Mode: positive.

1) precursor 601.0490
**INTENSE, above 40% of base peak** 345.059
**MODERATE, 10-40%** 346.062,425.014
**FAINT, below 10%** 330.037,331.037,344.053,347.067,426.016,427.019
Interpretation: Precursor loses C6H8O6 to 425.014. C23H21O17S+; most likely C23H20O17S as [M+H]+. No structure assigned. RT = 3.3 min

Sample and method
Source given for the study: animalia
Instrument: maXis
Preparation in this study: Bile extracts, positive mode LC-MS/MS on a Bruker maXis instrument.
Method: positive mode LC-MS/MS, maXis
Material: bile
Title: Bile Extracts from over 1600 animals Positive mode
